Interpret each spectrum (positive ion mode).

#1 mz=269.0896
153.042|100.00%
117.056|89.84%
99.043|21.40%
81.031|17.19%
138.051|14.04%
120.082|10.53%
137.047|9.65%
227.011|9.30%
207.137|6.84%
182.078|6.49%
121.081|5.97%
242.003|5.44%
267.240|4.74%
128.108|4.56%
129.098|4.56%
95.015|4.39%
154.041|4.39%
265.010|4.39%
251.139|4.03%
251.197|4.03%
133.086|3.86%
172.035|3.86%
[M+H]+ of C10H12N4O5, probably Inosine, O=c1nc[nH]c2c1ncn2C1OC(CO)C(O)C1O. A better scan would help confirm this. Retention 40 s.
Possible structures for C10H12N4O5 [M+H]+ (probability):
  Inosine, O=c1nc[nH]c2c1ncn2C1OC(CO)C(O)C1O: 0.72
  something else: 0.28
Peaks:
  m/z 153.042 C7H7NO3+•
  m/z 99.043 C5H7O2+

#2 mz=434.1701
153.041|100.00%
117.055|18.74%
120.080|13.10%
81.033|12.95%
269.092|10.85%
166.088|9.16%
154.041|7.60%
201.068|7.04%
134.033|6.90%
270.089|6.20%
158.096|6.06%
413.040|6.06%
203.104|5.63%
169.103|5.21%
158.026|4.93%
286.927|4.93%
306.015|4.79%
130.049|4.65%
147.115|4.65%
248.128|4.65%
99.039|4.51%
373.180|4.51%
Low-mass fragments fit 158.096 C11H12N+, 120.080 C8H10N+, 117.055 C5H9O3+. Retention 42 s.

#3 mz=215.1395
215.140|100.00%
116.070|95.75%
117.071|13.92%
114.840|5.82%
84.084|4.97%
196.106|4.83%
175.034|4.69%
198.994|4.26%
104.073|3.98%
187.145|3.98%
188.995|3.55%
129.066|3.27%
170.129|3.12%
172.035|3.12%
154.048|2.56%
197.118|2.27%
Likely formula C10H18N2O3 ([M+H]+, ion C10H19N2O3+). Retention 44 s.
Possible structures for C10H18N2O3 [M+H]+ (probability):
  Valylproline, CC(C)C(N)C(=O)N1CCCC1C(=O)O: 0.16
  something else: 0.84
Peaks:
  m/z 215.140 precursor
  m/z 116.070 C5H10NO2+ loss of C5H9NO

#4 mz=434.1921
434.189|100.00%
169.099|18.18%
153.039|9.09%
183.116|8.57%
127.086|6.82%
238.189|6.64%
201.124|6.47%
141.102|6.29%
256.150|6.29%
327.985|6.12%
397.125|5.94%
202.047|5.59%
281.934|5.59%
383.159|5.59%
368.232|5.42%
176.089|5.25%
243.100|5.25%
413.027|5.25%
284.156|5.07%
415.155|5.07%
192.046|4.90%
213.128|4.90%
Ion formula probably C25H28N3O2S+. A better scan would help confirm this. Retention 45 s.

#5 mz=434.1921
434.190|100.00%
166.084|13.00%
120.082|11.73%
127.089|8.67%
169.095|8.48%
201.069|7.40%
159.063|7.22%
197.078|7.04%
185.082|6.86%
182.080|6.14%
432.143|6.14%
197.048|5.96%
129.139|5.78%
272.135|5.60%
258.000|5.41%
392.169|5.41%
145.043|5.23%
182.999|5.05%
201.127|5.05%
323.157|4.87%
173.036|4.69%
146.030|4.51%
Ion formula probably C25H28N3O2S+. A better scan would help confirm this. Retention 45 s.

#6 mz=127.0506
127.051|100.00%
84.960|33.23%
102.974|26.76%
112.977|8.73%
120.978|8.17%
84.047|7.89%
Ion formula probably C5H7N2O2+. Retention 47 s.

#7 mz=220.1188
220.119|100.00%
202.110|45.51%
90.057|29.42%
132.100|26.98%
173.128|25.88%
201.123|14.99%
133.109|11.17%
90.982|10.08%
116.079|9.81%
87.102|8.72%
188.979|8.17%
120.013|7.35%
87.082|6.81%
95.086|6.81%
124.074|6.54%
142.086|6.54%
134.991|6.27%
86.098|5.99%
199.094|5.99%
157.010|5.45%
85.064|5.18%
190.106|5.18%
Ion formula probably C9H18NO5+. Retention 53 s.

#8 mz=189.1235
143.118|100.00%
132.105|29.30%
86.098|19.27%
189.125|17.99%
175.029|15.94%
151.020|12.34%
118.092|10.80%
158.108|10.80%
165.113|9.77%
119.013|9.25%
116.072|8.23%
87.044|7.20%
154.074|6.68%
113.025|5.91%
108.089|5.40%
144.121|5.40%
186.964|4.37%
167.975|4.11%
Likely formula C8H16N2O3 ([M+H]+, ion C8H17N2O3+). Class: Carboxylic acids and derivatives. A better scan would help confirm this. Retention 53 s.
Possible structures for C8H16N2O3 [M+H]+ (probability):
  Gly-Leu, CC(C)CC(NC(=O)CN)C(=O)O: 0.30
  Gly-Ile, CCC(C)C(NC(=O)CN)C(=O)O: 0.10
  something else: 0.60
Peaks:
  m/z 189.125 precursor
  m/z 143.118 C7H15N2O+ loss of CH2O2
  m/z 87.044 C4H7O2+

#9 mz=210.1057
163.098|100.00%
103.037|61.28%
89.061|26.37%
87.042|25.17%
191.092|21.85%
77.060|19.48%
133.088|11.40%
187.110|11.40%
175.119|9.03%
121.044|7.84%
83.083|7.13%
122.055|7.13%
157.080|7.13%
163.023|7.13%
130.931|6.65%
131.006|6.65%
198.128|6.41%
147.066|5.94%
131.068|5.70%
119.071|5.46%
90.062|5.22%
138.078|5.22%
No confident match or formula. Retention 55 s.

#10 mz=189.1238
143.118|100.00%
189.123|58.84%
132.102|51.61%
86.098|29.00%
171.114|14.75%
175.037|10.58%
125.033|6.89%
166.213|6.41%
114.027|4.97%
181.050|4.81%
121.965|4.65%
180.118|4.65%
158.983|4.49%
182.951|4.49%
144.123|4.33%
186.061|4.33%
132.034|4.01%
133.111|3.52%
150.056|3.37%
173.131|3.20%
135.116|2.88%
Likely formula C8H16N2O3 ([M+H]+, ion C8H17N2O3+). Class: Carboxylic acids and derivatives. A better scan would help confirm this. Retention 56 s.
Possible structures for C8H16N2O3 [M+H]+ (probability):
  Gly-Leu, CC(C)CC(NC(=O)CN)C(=O)O: 0.30
  Gly-Ile, CCC(C)C(NC(=O)CN)C(=O)O: 0.10
  something else: 0.60
Peaks:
  m/z 189.123 precursor
  m/z 143.118 C7H15N2O+ loss of CH2O2
  m/z 132.102 C6H14NO2+ loss of C2H3NO

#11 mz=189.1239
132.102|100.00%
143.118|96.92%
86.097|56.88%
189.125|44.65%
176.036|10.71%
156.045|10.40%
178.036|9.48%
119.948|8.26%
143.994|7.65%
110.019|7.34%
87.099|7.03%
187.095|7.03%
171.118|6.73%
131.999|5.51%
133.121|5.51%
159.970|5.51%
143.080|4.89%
Likely formula C8H16N2O3 ([M+H]+, ion C8H17N2O3+). Class: Carboxylic acids and derivatives. A better scan would help confirm this. Retention 58 s.
Possible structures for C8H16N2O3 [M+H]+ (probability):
  Gly-Ile, CCC(C)C(NC(=O)CN)C(=O)O: 0.15
  something else: 0.85
Peaks:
  m/z 143.118 C7H15N2O+ loss of CH2O2
  m/z 132.102 C6H14NO2+ loss of C2H3NO
  m/z 86.097 C5H12N+

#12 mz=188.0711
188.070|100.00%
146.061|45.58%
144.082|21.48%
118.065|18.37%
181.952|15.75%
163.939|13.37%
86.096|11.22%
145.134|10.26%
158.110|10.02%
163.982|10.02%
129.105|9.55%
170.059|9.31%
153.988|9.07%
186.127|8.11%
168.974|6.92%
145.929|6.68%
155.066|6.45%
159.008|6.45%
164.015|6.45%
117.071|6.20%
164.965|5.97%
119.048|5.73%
Composition C11H10NO2+; not identified further. Retention 88 s.

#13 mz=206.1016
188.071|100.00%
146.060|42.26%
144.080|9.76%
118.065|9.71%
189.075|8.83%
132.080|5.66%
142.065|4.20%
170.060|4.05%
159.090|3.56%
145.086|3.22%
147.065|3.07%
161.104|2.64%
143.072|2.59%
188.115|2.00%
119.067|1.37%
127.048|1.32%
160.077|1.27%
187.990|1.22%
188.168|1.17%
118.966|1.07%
Low-mass fragments fit 118.065 C8H8N+. Retention 90 s.

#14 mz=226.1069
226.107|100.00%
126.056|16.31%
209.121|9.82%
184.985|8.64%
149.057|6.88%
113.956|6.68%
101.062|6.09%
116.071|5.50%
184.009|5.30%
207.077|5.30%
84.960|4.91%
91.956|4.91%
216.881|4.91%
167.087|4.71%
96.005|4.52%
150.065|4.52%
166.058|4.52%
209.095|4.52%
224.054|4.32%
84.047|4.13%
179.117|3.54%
Ion formula probably C11H16NO4+. This ion alone may not settle the call. Retention 96 s.

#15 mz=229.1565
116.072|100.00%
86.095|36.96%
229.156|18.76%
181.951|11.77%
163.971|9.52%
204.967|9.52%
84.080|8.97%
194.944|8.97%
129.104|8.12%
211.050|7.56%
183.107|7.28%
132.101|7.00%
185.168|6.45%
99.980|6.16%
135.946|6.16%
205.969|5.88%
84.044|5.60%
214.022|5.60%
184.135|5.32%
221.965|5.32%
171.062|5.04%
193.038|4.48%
Low-mass fragments fit 84.044 C4H6NO+. Retention 97 s.

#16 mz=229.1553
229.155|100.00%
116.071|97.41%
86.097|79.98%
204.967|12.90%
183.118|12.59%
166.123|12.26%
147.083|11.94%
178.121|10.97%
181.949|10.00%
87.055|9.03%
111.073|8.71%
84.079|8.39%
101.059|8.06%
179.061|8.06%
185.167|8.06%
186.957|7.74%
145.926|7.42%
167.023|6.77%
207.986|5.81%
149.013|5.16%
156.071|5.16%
Likely formula C11H20N2O3 ([M+H]+, ion C11H21N2O3+). Class: Carboxylic acids and derivatives. Retention 97 s.
Possible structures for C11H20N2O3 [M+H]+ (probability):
  H-Ile-Pro-OH, CCC(C)C(N)C(=O)N1CCCC1C(=O)O: 0.16
  Leucylproline, CC(C)CC(N)C(=O)N1CCCC1C(=O)O: 0.11
  something else: 0.73
Peaks:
  m/z 229.155 precursor
  m/z 166.123 C10H16NO+ loss of CH5NO2
  m/z 116.071 C5H10NO2+
  m/z 101.059 C5H9O2+
  m/z 87.055 C3H7N2O+
  m/z 86.097 C5H12N+

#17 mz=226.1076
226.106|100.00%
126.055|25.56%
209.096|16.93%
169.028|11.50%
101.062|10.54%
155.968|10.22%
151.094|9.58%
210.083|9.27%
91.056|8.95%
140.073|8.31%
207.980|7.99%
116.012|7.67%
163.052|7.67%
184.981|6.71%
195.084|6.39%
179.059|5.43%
Ion formula probably C11H16NO4+. This spectrum alone may not be enough to confirm it. Retention 98 s.

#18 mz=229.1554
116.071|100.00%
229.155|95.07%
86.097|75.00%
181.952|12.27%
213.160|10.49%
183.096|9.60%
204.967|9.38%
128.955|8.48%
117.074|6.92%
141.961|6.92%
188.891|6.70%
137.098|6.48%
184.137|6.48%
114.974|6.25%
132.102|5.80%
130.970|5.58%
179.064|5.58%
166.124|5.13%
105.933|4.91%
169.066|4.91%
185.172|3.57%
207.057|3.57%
Likely formula C11H20N2O3 ([M+H]+, ion C11H21N2O3+). Class: Carboxylic acids and derivatives. A better scan would help confirm this. Retention 98 s.
Possible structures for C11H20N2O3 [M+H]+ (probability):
  H-Ile-Pro-OH, CCC(C)C(N)C(=O)N1CCCC1C(=O)O: 0.17
  Leucylproline, CC(C)CC(N)C(=O)N1CCCC1C(=O)O: 0.13
  something else: 0.70
Peaks:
  m/z 229.155 precursor
  m/z 132.102 C6H14NO2+ loss of C5H7NO
  m/z 116.071 C5H10NO2+
  m/z 86.097 C5H12N+

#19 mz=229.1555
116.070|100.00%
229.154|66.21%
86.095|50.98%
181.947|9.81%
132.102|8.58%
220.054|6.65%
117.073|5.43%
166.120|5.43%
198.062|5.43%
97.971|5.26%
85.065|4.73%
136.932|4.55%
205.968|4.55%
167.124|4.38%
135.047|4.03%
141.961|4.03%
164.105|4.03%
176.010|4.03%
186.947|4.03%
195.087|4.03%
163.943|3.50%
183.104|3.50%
Likely formula C11H20N2O3 ([M+H]+, ion C11H21N2O3+). Class: Carboxylic acids and derivatives. A better scan would help confirm this. Retention 99 s.
Possible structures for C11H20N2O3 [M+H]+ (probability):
  H-Ile-Pro-OH, CCC(C)C(N)C(=O)N1CCCC1C(=O)O: 0.17
  Leucylproline, CC(C)CC(N)C(=O)N1CCCC1C(=O)O: 0.13
  something else: 0.70
Peaks:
  m/z 229.154 precursor
  m/z 132.102 C6H14NO2+ loss of C5H7NO
  m/z 116.070 C5H10NO2+
  m/z 85.065 C5H9O+

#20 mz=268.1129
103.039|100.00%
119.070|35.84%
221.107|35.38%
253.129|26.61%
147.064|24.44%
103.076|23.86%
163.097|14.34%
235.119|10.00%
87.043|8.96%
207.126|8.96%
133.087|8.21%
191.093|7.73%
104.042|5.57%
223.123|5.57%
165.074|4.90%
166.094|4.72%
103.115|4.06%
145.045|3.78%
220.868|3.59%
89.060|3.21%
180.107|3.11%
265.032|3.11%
Low-mass fragments fit 103.076 C5H11O2+, 103.039 C4H7O3+. Retention 111 s.

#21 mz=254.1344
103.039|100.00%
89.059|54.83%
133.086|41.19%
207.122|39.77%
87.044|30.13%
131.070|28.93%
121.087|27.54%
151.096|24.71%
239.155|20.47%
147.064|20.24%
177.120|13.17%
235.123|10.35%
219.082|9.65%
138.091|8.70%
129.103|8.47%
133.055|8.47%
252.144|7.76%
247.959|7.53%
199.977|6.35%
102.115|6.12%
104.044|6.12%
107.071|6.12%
Low-mass fragments fit 129.103 C6H13N2O+, 103.039 C4H7O3+, 89.059 C4H9O2+, 87.044 C4H7O2+. Possible markers: 89.059 (polyethylene glycol unit). Formula candidates: C8H20N3O6+ 0.18. Retention 111 s.

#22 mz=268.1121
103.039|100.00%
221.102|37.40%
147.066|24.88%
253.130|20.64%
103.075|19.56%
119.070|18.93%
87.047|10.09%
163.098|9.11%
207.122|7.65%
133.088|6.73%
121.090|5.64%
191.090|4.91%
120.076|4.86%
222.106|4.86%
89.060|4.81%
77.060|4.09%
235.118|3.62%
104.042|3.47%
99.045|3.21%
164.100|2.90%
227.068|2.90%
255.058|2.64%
Low-mass fragments fit 103.039 C4H7O3+. Retention 113 s.

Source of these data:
Sample origin: Homo sapiens
Mass spectrometer: maXis
Study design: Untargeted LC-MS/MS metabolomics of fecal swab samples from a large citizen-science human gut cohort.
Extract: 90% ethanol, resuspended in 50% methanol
Clinical group: unhealthy (not otherwise specified)
Material: feces
Title: AmericanGut3K dataset
